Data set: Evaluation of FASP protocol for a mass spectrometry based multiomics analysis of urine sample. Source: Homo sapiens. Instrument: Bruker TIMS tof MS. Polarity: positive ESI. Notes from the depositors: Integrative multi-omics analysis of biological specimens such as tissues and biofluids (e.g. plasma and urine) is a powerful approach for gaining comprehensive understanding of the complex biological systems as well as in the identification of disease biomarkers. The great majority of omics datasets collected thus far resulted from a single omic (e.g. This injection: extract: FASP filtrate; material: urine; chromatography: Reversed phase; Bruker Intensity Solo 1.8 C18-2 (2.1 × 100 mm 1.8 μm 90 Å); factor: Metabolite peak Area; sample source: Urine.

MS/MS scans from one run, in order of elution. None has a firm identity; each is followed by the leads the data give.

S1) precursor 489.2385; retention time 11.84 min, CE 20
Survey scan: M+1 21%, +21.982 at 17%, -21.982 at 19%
43.0187 (386) (C2H3O+), 45.0332 (202) (C2H5O+), 46.0642 (412), 57.0698 (464) (C4H9+), 71.0843 (430) (C5H11+), 144.0640 (403), 176.1130 (184), 189.0200 (228), 199.0196 (639) (C6H8NaO6+), 217.0307 (184),
219.0641 (350), 223.1660 (342), 248.1686 (447), 313.2102 (920) (C19H30NaO2+), 315.1943 (368), 337.1986 (464), 447.3439 (394), 489.2389 (999) (precursor)
Result: Tentatively Androsterone glucuronide, CC12CCC3C(CCC4CC(OC5OC(C(=O)O)C(O)C(O)C5O)CCC43C)C1CCC2=O or a related isomer (C25H38O8, [M+Na]+). This scan alone may not settle the call. Estimated probability 0.58.
Chance of each structure for C25H38O8 [M+Na]+: Androsterone glucuronide, CC12CCC3C(CCC4CC(OC5OC(C(=O)O)C(O)C(O)C5O)CCC43C)C1CCC2=O: 0.58; none of these: 0.42

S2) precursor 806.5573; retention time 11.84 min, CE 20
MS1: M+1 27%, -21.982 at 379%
77.0394 (192) (C6H5+), 141.1249 (324) (C9H17O+), 146.9828 (198) (C4H4O4P+), 163.1454 (252) (C12H19+), 184.0701 (999), 184.0917 (220), 203.1821 (192), 300.1204 (247), 303.0458 (143), 341.1456 (126),
555.0273 (132), 624.5190 (247), 625.5031 (373), 626.5911 (159), 735.7457 (137), 747.4820 (148), 797.0711 (181), 806.5542 (434)
Result: Ion formula probably C46H81NO8P+. This scan alone may not settle the call. Estimated probability 0.79.

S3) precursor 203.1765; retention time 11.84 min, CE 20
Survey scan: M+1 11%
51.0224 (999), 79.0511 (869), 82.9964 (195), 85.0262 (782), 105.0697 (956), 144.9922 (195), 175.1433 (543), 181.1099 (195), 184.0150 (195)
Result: Formula candidates: C10H23N2O2+, score 0.15. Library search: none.

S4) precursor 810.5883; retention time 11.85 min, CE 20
146.9805 (56), 184.0710 (999) (C5H15NO4P+), 185.0749 (46), 215.1039 (29), 274.1081 (27), 318.1564 (28), 400.0377 (44), 465.2276 (25), 467.2408 (31), 598.4811 (33),
603.5156 (32), 618.8638 (40), 625.5094 (40), 749.4989 (32), 750.5608 (27), 780.9045 (34), 808.5781 (51), 810.5856 (98)
Result: Likely formula C46H84NO8P ([M+H]+, ion C46H85NO8P+). Likely class: Glycerophospholipids. This scan alone may not settle the call. Estimated probability 0.90. The spectrum may be mixed.

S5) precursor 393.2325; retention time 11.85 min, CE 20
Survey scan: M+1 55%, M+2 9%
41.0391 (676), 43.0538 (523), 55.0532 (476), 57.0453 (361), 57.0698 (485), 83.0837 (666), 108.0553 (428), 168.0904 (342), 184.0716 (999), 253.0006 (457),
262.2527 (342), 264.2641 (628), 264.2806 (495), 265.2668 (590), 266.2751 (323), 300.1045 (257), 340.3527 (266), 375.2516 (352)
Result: Fragments with one fitting formula: 83.0837 C6H11+, 57.0698 C4H9+, 57.0453 C2H5N2+, 55.0532 C4H7+, 43.0538 C3H7+, 41.0391 C3H5+. Formula: undetermined. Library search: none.

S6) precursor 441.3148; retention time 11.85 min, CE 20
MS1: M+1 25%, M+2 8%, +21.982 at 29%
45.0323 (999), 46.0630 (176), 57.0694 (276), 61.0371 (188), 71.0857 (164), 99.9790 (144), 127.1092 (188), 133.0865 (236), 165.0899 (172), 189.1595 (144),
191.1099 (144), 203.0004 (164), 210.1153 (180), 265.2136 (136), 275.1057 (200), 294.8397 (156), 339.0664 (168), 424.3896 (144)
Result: Fragments with one fitting formula: 71.0857 C5H11+, 57.0694 C4H9+, 46.0630 C2H8N+, 45.0323 C2H5O+. Formula: undetermined. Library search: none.

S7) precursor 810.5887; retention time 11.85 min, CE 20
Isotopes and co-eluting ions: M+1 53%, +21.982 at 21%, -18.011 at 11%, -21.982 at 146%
120.0799 (43) (C8H10N+), 124.9983 (56) (C2H6O4P+), 146.9769 (39), 181.0575 (44), 183.7848 (35), 184.0712 (999) (C5H15NO4P+), 184.1115 (52) (C13H14N+), 185.0748 (87), 262.2478 (57), 341.2919 (47),
441.2347 (55), 566.0276 (43), 604.5352 (81) (C35H75NO4P+), 626.5052 (37), 627.5214 (59), 690.2708 (70), 808.5717 (124), 810.5914 (98) (precursor)
Result: Likely formula C46H84NO8P ([M+H]+, ion C46H85NO8P+). Likely class: Glycerophospholipids. This scan alone may not settle the call. Estimated probability 0.88.

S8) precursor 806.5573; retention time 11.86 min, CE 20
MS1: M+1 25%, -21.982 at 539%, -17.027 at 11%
86.0944 (403) (C5H12N+), 113.0975 (394), 146.9794 (999), 184.0712 (504) (C5H15NO4P+), 185.0736 (486), 257.9487 (266), 278.9192 (312), 400.2212 (257), 458.1164 (266), 469.2569 (302),
599.4683 (376), 602.5132 (422) (C38H68NO4+), 605.5499 (229) (C39H73O4+), 623.4916 (302), 624.4902 (632), 749.5110 (321) (C43H74O8P+), 749.5549 (302), 806.5576 (843) (precursor)
Result: Ion formula probably C46H81NO8P+. This scan alone may not settle the call. Estimated probability 0.77.

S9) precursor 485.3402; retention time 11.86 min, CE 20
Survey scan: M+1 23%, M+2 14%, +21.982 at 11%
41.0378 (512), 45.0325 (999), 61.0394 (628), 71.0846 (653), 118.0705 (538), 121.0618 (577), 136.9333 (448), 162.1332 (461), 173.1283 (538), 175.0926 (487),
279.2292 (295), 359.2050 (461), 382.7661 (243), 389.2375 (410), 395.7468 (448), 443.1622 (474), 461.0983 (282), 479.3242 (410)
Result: Ion formula probably C27H49O7+. This scan alone may not settle the call. Much of the strong signal is not assigned to this ion.

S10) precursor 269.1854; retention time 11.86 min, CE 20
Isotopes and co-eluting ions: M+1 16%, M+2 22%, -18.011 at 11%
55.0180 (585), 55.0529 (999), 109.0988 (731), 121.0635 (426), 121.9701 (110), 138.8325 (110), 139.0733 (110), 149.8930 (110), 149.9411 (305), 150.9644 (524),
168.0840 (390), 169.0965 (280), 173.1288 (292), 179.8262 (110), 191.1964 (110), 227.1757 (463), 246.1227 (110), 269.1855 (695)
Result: Losses from the precursor: C2H2O to 227.1757. Formula candidates: C14H25N2O3+, score 0.56; C19H25O+, score 0.29. The first would be C14H24N2O3 as [M+H]+. Under C14H25N2O3+: fragments: 227.1757 C12H23N2O2+, 173.1288 C8H17N2O2+, 169.0965 C8H13N2O2+, 139.0733 C8H11O2+, 121.0635 C8H9O+, 109.0988 C8H13+, 55.0529 C4H7+, 55.0180 C3H3O+. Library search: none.

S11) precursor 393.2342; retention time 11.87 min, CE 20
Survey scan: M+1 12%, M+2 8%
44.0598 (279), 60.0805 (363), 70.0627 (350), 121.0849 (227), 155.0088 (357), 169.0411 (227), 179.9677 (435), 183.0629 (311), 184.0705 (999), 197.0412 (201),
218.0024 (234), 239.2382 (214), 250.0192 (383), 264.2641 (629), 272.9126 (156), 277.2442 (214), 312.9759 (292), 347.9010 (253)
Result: Fragments with one fitting formula: 121.0849 C5H13O3+, 60.0805 C3H10N+. Formula: undetermined. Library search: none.

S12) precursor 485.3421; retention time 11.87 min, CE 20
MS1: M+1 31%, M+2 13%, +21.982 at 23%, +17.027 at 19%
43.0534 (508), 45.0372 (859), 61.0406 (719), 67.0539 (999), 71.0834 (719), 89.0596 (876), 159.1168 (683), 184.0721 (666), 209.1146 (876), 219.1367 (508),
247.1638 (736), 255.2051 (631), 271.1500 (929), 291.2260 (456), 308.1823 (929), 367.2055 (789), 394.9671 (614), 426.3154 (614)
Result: Fragments with one fitting formula: 89.0596 C4H9O2+, 71.0834 C5H11+, 43.0534 C3H7+. Formula: undetermined. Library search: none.

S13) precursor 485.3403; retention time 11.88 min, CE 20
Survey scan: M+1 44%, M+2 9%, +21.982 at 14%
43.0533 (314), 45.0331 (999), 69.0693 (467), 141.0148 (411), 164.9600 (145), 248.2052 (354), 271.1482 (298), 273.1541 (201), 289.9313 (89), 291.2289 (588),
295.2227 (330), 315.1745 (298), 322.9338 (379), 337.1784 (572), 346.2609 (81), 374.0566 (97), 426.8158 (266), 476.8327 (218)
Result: Ion formula probably C27H49O7+. This scan alone may not settle the call. Much of the strong signal is not assigned to this ion.

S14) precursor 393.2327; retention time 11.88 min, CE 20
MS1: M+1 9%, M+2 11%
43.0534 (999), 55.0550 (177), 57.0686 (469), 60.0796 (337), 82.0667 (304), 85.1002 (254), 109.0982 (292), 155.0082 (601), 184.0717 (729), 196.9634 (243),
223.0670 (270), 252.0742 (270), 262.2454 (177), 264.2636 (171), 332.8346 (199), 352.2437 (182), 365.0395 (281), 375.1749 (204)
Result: Fragments with one fitting formula: 85.1002 C6H13+, 60.0796 C3H10N+, 57.0686 C4H9+, 55.0550 C4H7+, 43.0534 C3H7+. Formula: undetermined. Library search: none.

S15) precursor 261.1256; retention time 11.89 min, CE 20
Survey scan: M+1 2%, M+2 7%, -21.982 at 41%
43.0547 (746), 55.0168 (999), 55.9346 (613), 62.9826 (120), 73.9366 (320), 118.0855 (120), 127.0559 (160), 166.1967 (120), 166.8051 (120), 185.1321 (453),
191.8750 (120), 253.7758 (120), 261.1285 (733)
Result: Fragments with one fitting formula: 118.0855 C5H12NO2+, 55.0168 C3H3O+, 43.0547 C3H7+. Formula: undetermined. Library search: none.

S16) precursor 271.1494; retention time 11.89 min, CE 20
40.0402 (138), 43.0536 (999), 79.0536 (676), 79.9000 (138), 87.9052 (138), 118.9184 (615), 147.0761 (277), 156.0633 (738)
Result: Fragments with one fitting formula: 43.0536 C3H7+. Formula: undetermined. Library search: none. The spectrum may be mixed.

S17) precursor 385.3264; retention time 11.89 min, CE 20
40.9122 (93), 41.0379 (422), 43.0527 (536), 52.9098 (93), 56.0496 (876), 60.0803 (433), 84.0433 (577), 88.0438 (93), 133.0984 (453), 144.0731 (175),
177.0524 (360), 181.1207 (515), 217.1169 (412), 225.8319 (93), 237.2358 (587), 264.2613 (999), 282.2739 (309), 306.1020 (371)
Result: Fragments with one fitting formula: 60.0803 C3H10N+, 56.0496 C3H6N+, 43.0527 C3H7+, 41.0379 C3H5+. Formula: undetermined. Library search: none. The spectrum may be mixed.

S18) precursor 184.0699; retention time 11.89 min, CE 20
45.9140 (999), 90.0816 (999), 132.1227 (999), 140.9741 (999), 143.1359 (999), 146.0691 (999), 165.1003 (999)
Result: Ion formula C5H15NO4P+; adduct and structure open. Possibly formed in the source. Much of the strong signal is not assigned to this ion.

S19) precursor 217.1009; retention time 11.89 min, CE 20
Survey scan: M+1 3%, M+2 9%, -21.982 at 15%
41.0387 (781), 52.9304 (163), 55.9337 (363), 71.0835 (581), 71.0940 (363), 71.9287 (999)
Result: Fragments with one fitting formula: 71.0835 C5H11+, 41.0387 C3H5+. Formula: undetermined. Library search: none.

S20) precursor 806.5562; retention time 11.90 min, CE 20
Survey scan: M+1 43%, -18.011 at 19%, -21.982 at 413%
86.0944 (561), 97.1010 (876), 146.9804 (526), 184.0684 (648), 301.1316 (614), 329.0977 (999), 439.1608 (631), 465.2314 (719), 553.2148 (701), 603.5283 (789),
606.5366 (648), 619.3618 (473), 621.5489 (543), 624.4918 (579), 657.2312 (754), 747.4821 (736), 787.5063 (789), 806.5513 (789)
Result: Losses from the precursor: C3H9N to 747.4821. Fragments with one fitting formula: 97.1010 C7H13+, 86.0944 C5H12N+. Formula: undetermined. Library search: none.

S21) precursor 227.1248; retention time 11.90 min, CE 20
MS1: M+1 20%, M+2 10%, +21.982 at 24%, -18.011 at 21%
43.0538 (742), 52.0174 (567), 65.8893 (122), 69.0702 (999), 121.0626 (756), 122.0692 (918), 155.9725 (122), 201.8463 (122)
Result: Fragments with one fitting formula: 69.0702 C5H9+, 52.0174 C3H2N+, 43.0538 C3H7+. Formula: undetermined. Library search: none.

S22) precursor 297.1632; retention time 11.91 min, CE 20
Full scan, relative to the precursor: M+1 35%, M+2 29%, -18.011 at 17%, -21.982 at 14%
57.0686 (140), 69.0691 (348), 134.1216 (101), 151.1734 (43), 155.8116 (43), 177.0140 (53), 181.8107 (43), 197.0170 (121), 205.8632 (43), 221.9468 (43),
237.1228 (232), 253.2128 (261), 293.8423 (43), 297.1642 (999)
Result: Fragments with one fitting formula: 69.0691 C5H9+, 57.0686 C4H9+. Formula: undetermined. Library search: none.

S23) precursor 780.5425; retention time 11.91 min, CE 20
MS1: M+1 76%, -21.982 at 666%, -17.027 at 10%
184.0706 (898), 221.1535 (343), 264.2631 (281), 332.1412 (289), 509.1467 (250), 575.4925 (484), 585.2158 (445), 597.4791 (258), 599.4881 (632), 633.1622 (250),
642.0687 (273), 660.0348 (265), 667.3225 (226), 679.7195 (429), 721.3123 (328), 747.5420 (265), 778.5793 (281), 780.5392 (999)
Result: Ion formula C42H80NNaO8P+; adduct and structure open. Another ion of the same compound would help confirm this.

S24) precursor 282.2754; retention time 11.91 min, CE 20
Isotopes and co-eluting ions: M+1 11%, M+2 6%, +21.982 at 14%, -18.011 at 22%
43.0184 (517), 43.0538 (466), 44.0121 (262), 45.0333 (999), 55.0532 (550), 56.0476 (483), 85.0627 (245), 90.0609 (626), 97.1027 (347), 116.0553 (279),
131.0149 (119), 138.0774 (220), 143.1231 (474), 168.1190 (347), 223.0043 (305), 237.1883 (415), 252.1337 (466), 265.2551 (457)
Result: Fragments with one fitting formula: 56.0476 C3H6N+, 55.0532 C4H7+, 45.0333 C2H5O+, 43.0538 C3H7+, 43.0184 C2H3O+. Formula: undetermined. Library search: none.

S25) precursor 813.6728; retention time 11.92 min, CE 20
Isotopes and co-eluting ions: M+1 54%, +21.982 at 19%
55.0169 (31), 166.0612 (20), 184.0709 (999) (C5H15NO4P+), 185.0745 (81), 186.0779 (33), 282.2735 (23), 330.0758 (22), 359.1443 (35), 441.1919 (22), 592.3183 (26),
811.6603 (33), 813.6717 (227) (precursor)
Result: Probably SM 42:2;O2, C47H93N2O6P, as [M+H]+. This scan alone may not settle the call. Estimated probability 0.85.
